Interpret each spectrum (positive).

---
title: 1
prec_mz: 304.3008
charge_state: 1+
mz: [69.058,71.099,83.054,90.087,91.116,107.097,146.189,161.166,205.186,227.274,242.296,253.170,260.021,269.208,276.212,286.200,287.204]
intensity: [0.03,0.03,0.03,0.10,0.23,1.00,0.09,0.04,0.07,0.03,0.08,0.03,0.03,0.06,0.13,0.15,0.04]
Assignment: Best ion formula, uncertain: C21H38N+. This scan alone may not settle the call. Much of the strong signal is not assigned to this ion. RT = 387 s

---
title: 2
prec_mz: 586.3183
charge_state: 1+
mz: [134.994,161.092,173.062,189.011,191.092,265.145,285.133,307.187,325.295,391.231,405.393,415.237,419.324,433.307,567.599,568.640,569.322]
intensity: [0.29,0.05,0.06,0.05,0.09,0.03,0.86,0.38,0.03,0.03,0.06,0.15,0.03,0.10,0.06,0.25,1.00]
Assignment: Ion formula C36H44NO6+; adduct and structure open. This scan alone may not settle the call. Much of the strong signal is not assigned to this ion. RT = 390 s

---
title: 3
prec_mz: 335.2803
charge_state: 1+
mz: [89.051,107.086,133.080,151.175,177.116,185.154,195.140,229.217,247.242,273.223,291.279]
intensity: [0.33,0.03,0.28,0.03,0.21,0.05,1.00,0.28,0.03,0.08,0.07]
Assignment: Ion formula C18H39O5+; adduct and structure open. This scan alone may not settle the call. Much of the strong signal is not assigned to this ion. RT = 390 s

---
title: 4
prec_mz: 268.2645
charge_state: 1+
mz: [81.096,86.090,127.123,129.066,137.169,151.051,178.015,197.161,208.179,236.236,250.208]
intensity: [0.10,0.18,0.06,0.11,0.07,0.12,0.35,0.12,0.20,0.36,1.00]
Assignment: Best ion formula, uncertain: C17H34NO+. This scan alone may not settle the call. Much of the strong signal is not assigned to this ion. RT = 392 s

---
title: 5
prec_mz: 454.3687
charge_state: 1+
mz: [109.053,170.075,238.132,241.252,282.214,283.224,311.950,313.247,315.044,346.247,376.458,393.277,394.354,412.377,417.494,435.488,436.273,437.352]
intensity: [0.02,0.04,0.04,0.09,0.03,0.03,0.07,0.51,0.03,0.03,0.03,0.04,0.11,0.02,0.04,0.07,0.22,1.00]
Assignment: Best ion formula, uncertain: C30H48NO2+. This scan alone may not settle the call. Much of the strong signal is not assigned to this ion. RT = 392 s

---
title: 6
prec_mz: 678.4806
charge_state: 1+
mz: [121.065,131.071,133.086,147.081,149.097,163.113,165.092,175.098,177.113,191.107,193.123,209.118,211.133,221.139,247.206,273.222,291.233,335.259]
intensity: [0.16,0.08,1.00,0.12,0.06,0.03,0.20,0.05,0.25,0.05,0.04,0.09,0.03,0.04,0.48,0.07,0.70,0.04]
assignment: ["C8H9O+","C6H11O3+","C6H13O3+","C10H11O+","C10H13O+",null,"C10H13O2+","C8H15O4+","C8H17O4+","C12H15O2+",null,"C12H17O3+",null,null,"C17H27O+","C19H29O+","C19H31O2+","C21H35O3+"]
Assignment: Tentatively CCCCCCCCCc1ccc(OCCOCCOCCOCCOCCOCCOCCOCCOCCOCCO)cc1 or a related isomer (C35H64O11, [M+NH4]+). Likely class: Phenol ethers. Estimated probability 0.53. RT = 396 s.
Ranked candidates for C35H64O11 [M+NH4]+: 34% CCCCCCCCCc1ccc(OCCOCCOCCOCCOCCOCCOCCOCCOCCOCCO)cc1 | 6% CC(C)CC(C)CC(C)c1ccc(OCCOCCOCCOCCOCCOCCOCCOCCOCCOCCO)cc1 | 6% CCC(C)CCC(CC)c1ccc(OCCOCCOCCOCCOCCOCCOCCOCCOCCOCCO)cc1 | 4% CCCCCCC(C)(C)c1ccc(OCCOCCOCCOCCOCCOCCOCCOCCOCCOCCO)cc1 | 3% CC(C)CCCCCCc1ccc(OCCOCCOCCOCCOCCOCCOCCOCCOCCOCCO)cc1 | 47% none of these

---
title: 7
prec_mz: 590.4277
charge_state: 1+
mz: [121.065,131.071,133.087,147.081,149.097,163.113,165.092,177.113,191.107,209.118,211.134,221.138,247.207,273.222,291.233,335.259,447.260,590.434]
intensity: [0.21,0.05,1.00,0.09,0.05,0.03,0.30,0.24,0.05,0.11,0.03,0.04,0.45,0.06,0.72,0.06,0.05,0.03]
assignment: ["C8H9O+","C6H11O3+",null,"C10H11O+","C10H13O+",null,"C10H13O2+",null,"C12H15O2+","C12H17O3+",null,null,"C17H27O+","C19H29O+","C19H31O2+",null,"C22H39O9+","C31H60NO9+ precursor"]
Assignment: Tentatively CCCCCCCCCc1ccc(OCCOCCOCCOCCOCCOCCOCCOCCO)cc1 or a related isomer (C31H56O9, [M+NH4]+). Estimated probability 0.52. RT = 401 s.
Ranked candidates for C31H56O9 [M+NH4]+: 32% CCCCCCCCCc1ccc(OCCOCCOCCOCCOCCOCCOCCOCCO)cc1 | 6% CCCCCCC(C)(C)c1ccc(OCCOCCOCCOCCOCCOCCOCCOCCO)cc1 | 4% CCC(C)CCC(CC)c1ccc(OCCOCCOCCOCCOCCOCCOCCOCCO)cc1 | 4% CCCCC(CCCC)c1ccc(OCCOCCOCCOCCOCCOCCOCCOCCO)cc1 | 3% CCCCCC(C)(CC)c1ccc(OCCOCCOCCOCCOCCOCCOCCOCCO)cc1 | 51% none of these

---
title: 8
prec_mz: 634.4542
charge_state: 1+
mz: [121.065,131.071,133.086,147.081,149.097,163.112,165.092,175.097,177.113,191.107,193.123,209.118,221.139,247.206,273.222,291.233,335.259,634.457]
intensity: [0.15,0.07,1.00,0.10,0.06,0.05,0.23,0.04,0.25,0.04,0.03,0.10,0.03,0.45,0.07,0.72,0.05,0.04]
assignment: ["C8H9O+","C6H11O3+","C6H13O3+","C10H11O+","C10H13O+","C11H15O+","C10H13O2+","C8H15O4+","C8H17O4+","C12H15O2+",null,"C12H17O3+",null,"C17H27O+","C19H29O+","C19H31O2+","C21H35O3+","C33H64NO10+ precursor"]
Assignment: [M+NH4]+ of C33H60O10; best candidate, uncertain: Nonoxynol-9, CCCCCCCCCc1ccc(OCCOCCOCCOCCOCCOCCOCCOCCOCCO)cc1. Likely class: Phenol ethers. Estimated probability 0.52. RT = 403 s.
Ranked candidates for C33H60O10 [M+NH4]+: 52% Nonoxynol-9, CCCCCCCCCc1ccc(OCCOCCOCCOCCOCCOCCOCCOCCOCCO)cc1 | 7% CCC(C)CCC(CC)c1ccc(OCCOCCOCCOCCOCCOCCOCCOCCOCCO)cc1 | 6% CCC(C)CC(C)(CC)c1ccc(OCCOCCOCCOCCOCCOCCOCCOCCOCCO)cc1 | 5% CCCCCCC(C)(C)c1ccc(OCCOCCOCCOCCOCCOCCOCCOCCOCCO)cc1 | 30% none of these

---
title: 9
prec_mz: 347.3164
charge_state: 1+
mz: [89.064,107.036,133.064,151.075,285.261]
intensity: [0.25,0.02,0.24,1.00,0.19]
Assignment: Ion formula C20H43O4+; adduct and structure open. This scan alone may not settle the call. RT = 406 s

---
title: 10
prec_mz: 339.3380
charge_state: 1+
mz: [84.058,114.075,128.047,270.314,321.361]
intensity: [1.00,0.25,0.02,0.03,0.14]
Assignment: Ion formula C21H43N2O+; adduct and structure open. This scan alone may not settle the call. Estimated probability 0.92. RT = 408 s

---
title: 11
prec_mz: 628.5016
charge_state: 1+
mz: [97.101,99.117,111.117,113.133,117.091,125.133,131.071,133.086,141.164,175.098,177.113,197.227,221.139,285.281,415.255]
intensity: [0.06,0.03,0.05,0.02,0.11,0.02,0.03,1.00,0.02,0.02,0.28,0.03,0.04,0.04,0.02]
assignment: ["C7H13+",null,"C8H15+",null,"C6H13O2+",null,null,"C6H13O3+",null,null,"C8H17O4+",null,null,null,null]
Assignment: Tentatively CCCCCCCCCCCCCCOCCOCCOCCOCCOCCOCCOCCOCCOCCO or a related isomer (C32H66O10, [M+NH4]+). Likely class: Organooxygen compounds. Estimated probability 0.50. RT = 408 s.
Ranked candidates for C32H66O10 [M+NH4]+: 31% CCCCCCCCCCCCCCOCCOCCOCCOCCOCCOCCOCCOCCOCCO | 69% none of these

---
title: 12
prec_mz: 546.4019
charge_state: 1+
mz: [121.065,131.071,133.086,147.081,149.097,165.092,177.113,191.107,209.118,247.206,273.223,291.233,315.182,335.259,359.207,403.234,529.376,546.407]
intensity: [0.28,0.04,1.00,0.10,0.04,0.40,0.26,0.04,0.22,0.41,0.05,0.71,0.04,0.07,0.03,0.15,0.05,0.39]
assignment: ["C8H9O+",null,null,"C10H11O+","C10H13O+","C10H13O2+",null,null,"C12H17O3+","C17H27O+","C19H29O+","C19H31O2+","C16H27O6+",null,null,"C20H35O8+","C29H53O8+","C29H56NO8+ precursor"]
Assignment: Tentatively CCCCCCCCCc1ccc(OCCOCCOCCOCCOCCOCCOCCO)cc1 or a related isomer (C29H52O8, [M+NH4]+). Estimated probability 0.51. RT = 411 s.
Ranked candidates for C29H52O8 [M+NH4]+: 21% CCCCCCCCCc1ccc(OCCOCCOCCOCCOCCOCCOCCO)cc1 | 17% CCCCCCC(C)(C)c1ccc(OCCOCCOCCOCCOCCOCCOCCO)cc1 | 62% none of these

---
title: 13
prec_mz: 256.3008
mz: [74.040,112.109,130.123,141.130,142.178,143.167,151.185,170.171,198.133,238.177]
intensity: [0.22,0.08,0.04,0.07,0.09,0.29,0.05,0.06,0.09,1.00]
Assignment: Best ion formula, uncertain: C17H38N+. This scan alone may not settle the call. Much of the strong signal is not assigned to this ion. RT = 415 s

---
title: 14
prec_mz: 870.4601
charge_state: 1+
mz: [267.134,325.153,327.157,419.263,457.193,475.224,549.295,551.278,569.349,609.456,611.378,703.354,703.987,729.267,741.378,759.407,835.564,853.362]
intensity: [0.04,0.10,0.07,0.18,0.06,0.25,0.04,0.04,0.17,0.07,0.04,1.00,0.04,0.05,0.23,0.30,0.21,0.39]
assignment: [null,"C16H23NO6+•",null,"C31H33N+•",null,null,null,null,"C34H49O7+",null,null,"C44H49NO7+•",null,null,"C48H53O7+","C52H55O5+",null,null]
Assignment: Best ion formula, uncertain: C54H64NO9+. This scan alone may not settle the call. Estimated probability 0.82. RT = 416 s

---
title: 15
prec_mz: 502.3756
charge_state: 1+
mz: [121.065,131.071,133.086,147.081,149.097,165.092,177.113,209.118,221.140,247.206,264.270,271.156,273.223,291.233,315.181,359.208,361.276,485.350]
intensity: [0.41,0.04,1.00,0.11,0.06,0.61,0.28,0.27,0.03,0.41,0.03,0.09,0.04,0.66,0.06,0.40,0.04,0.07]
assignment: ["C8H9O+",null,null,"C10H11O+","C10H13O+","C10H13O2+",null,"C12H17O3+",null,"C17H27O+",null,"C14H23O5+",null,null,"C16H27O6+","C18H31O7+",null,"C27H49O7+"]
Assignment: Tentatively CCCCCCCCCc1ccc(OCCOCCOCCOCCOCCOCCO)cc1 or a related isomer (C27H48O7, [M+NH4]+). Likely class: Benzene and substituted derivatives. Estimated probability 0.52. RT = 422 s.
Ranked candidates for C27H48O7 [M+NH4]+: 37% CCCCCCCCCc1ccc(OCCOCCOCCOCCOCCOCCO)cc1 | 29% CCCCCCC(C)(C)c1ccc(OCCOCCOCCOCCOCCOCCO)cc1 | 4% CCC(C)CCC(CC)c1ccc(OCCOCCOCCOCCOCCOCCO)cc1 | 30% none of these

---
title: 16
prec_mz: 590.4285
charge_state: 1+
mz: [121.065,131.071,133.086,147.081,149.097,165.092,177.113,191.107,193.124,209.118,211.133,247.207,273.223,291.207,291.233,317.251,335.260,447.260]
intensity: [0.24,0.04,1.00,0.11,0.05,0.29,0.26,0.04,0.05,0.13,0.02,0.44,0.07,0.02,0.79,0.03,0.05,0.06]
assignment: ["C8H9O+","C6H11O3+",null,"C10H11O+","C10H13O+","C10H13O2+",null,null,"C12H17O2+","C12H17O3+",null,"C17H27O+","C19H29O+",null,"C19H31O2+",null,null,"C22H39O9+"]
Assignment: Tentatively CCCCCCCCCc1ccc(OCCOCCOCCOCCOCCOCCOCCOCCO)cc1 or a related isomer (C31H56O9, [M+NH4]+). Estimated probability 0.52. RT = 425 s.
Ranked candidates for C31H56O9 [M+NH4]+: 29% CCCCCCCCCc1ccc(OCCOCCOCCOCCOCCOCCOCCOCCO)cc1 | 4% CCC(C)CCC(CC)c1ccc(OCCOCCOCCOCCOCCOCCOCCOCCO)cc1 | 4% CCCCCCC(C)(C)c1ccc(OCCOCCOCCOCCOCCOCCOCCOCCO)cc1 | 3% CCCCC(CCCC)c1ccc(OCCOCCOCCOCCOCCOCCOCCOCCO)cc1 | 60% none of these

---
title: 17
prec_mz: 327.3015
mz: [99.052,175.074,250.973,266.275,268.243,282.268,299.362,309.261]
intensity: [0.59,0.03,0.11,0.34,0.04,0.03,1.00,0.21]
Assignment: Best ion formula, uncertain: C19H39N2O2+. This scan alone may not settle the call. Much of the strong signal is not assigned to this ion. RT = 427 s

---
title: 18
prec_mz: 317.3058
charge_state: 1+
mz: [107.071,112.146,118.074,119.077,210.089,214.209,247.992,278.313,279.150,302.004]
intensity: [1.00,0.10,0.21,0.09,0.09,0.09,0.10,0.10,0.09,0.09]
assignment: ["C4H11O3+",null,null,null,null,null,null,null,null,null]
Assignment: Best ion formula, uncertain: C19H41O3+. This scan alone may not settle the call. Estimated probability 0.72. RT = 428 s

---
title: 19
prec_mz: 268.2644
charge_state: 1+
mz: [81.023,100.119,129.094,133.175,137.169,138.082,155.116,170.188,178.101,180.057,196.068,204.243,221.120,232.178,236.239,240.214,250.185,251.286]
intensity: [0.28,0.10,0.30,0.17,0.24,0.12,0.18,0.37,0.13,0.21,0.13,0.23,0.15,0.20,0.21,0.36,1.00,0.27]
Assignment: Best ion formula, uncertain: C17H34NO+. This scan alone may not settle the call. Much of the strong signal is not assigned to this ion. RT = 433 s

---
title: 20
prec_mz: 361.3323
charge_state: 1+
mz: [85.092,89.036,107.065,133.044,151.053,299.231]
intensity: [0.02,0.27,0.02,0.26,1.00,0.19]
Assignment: Ion formula C21H45O4+; adduct and structure open. This scan alone may not settle the call. Much of the strong signal is not assigned to this ion. RT = 435 s

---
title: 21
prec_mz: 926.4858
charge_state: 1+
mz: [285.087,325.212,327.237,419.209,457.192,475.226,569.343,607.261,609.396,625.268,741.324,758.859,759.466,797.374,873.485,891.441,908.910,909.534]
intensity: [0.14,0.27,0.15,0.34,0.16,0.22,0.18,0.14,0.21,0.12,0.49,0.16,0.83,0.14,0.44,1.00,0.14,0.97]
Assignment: Ion formula C57H68NO10+; adduct and structure open. This scan alone may not settle the call. RT = 437 s

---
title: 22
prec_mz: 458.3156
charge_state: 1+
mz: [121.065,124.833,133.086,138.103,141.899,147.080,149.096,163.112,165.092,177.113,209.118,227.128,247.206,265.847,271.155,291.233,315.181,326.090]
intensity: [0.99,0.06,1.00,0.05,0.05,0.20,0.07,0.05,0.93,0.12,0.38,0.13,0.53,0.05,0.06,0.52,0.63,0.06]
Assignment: Small ions: 165.092 C10H13O2+, 163.112 C11H15O+, 149.096 C10H13O+, 138.103 C7H12N3+, 133.086 C6H13O3+, 121.065 C8H9O+. Commonly read as 133.086 (polyethylene glycol unit), though other structures fit. No confident formula. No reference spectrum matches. RT = 437 s

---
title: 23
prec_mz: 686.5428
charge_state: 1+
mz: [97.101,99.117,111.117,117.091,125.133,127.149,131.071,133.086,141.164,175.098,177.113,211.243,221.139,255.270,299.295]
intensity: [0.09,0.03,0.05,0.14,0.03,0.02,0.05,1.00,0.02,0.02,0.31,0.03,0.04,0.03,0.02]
assignment: ["C7H13+",null,"C8H15+","C6H13O2+",null,null,"C6H11O3+","C6H13O3+",null,null,"C8H17O4+",null,"C10H21O5+",null,null]
Assignment: Tentatively CCCCCCCCCCCCCCCOCCOCCOCCOCCOCCOCCOCCOCCOCCOCCO or a related isomer (C35H72O11, [M+NH4]+). Likely class: Organooxygen compounds. Estimated probability 0.52. RT = 438 s.
Ranked candidates for C35H72O11 [M+NH4]+: 32% CCCCCCCCCCCCCCCOCCOCCOCCOCCOCCOCCOCCOCCOCCOCCO | 68% none of these

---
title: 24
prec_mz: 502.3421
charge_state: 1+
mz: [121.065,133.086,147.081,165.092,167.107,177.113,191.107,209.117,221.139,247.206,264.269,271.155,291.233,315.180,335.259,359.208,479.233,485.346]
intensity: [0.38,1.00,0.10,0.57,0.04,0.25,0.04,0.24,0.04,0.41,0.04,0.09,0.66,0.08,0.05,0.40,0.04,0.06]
assignment: ["C8H9O+","C6H13O3+","C10H11O+","C10H13O2+",null,"C8H17O4+","C12H15O2+","C12H17O3+",null,"C17H27O+",null,"C14H23O5+",null,null,"C21H35O3+",null,null,null]
Assignment: Best ion formula, uncertain: C23H52NO8S+. The call may need more than this one scan. Estimated probability 0.58. RT = 439 s.
Ranked candidates for C23H48O8S [M+NH4]+: 33% CCCCCCCCCCCCCCCOCCOCCOCCOCCOS(=O)(=O)O | 67% none of these

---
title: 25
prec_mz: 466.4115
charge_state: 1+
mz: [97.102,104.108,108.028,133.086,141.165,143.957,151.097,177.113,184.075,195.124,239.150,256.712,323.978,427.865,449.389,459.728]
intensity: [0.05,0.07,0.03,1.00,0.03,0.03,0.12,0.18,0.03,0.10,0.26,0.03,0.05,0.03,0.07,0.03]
assignment: ["C7H13+",null,null,null,null,null,"C6H15O4+",null,null,"C8H19O5+","C10H23O6+",null,null,null,null,null]
Assignment: Tentatively CCCCCCCCCCCCCCCOCCOCCOCCOCCOCCO or a related isomer (C25H52O6, [M+NH4]+). Likely class: Organooxygen compounds. Estimated probability 0.54. RT = 442 s.
Ranked candidates for C25H52O6 [M+NH4]+: 54% CCCCCCCCCCCCCCCOCCOCCOCCOCCOCCO | 46% none of these

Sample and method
Sample origin: Homo sapiens
MS platform: LTQ Orbitrap Velos
This injection: strain: HEK293T; material: cells; time: 48 h
Title: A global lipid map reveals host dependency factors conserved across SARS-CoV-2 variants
